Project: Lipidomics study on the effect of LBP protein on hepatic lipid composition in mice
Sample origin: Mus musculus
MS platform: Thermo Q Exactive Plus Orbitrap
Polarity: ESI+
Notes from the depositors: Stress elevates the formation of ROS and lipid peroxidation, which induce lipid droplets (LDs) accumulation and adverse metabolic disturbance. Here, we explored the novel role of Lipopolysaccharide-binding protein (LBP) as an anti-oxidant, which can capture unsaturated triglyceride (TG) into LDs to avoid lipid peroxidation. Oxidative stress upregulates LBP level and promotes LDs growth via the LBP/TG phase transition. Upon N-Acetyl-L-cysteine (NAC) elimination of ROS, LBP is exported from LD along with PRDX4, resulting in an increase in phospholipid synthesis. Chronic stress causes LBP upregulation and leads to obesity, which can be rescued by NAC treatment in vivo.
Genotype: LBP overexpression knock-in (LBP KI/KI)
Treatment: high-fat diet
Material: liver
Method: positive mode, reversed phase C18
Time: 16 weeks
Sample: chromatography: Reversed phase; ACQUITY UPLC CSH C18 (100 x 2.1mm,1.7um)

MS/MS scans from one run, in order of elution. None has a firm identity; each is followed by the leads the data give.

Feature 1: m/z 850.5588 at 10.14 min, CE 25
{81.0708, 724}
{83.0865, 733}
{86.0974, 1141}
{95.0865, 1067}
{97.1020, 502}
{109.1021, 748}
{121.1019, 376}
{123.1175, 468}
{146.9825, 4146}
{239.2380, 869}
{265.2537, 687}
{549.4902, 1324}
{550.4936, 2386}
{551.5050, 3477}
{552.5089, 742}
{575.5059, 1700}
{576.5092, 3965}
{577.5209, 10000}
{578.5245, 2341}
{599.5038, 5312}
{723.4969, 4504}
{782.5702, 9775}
Small ions: 109.1021 C8H13+, 97.1020 C7H13+, 95.0865 C7H11+, 86.0974 C5H12N+, 83.0865 C6H11+, 81.0708 C6H9+. No confident formula. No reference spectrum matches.

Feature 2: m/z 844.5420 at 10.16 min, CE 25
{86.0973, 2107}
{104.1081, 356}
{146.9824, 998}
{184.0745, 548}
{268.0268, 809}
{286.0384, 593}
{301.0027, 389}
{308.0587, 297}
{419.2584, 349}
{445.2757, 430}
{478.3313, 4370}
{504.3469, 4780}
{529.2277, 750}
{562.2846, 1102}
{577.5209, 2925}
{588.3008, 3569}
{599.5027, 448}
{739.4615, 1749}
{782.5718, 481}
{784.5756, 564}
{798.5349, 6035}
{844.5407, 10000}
Small ions: 104.1081 C5H14NO+, 86.0973 C5H12N+. No confident formula. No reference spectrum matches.

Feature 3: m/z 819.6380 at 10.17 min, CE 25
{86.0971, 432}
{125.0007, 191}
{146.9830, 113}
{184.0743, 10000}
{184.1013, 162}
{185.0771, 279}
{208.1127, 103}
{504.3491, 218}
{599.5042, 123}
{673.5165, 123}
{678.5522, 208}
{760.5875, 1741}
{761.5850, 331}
Best ion formula, uncertain: C46H89N2NaO6P+. This ion alone may not settle the call.
Peak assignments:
  86.0971 = C5H12N+

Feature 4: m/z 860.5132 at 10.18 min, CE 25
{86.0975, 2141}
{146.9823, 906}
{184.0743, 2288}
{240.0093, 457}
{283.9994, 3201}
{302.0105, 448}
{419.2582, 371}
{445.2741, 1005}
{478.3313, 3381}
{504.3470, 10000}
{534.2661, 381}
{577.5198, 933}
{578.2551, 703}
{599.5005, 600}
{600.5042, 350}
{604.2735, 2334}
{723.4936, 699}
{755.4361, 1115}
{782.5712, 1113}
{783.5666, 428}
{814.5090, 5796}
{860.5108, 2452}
Neutral losses: CH2O2 to 814.5090. Small ions: 86.0975 C5H12N+. No confident formula. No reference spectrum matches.

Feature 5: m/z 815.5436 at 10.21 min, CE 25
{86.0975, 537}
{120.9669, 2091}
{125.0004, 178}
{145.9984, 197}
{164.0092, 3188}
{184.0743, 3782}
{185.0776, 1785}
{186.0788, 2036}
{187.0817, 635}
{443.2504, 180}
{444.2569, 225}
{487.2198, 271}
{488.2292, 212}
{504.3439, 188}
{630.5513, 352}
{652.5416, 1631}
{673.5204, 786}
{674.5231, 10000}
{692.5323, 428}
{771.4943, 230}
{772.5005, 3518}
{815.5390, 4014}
Best ion formula, uncertain: C45H78NNaO8P+. The selected precursor is its M+1 isotope peak.

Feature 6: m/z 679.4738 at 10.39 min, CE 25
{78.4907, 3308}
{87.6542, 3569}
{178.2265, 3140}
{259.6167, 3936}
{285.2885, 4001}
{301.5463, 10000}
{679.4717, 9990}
Ion formula C41H68KO5+; adduct and structure open. This ion alone may not settle the call. Some main peaks are unassigned, so the spectrum may be mixed.

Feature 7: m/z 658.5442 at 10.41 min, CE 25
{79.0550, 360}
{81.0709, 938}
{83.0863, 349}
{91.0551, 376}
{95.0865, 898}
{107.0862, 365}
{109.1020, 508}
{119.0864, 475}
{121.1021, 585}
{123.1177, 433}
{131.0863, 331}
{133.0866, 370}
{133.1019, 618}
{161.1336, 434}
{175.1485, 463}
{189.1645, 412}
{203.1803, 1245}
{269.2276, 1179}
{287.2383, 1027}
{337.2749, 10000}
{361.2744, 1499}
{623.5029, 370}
Ion formula C41H72NO5+; adduct and structure open.

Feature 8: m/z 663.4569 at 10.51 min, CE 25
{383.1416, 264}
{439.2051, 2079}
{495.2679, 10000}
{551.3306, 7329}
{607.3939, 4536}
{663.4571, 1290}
Ion formula C42H64O4P+; adduct and structure open.
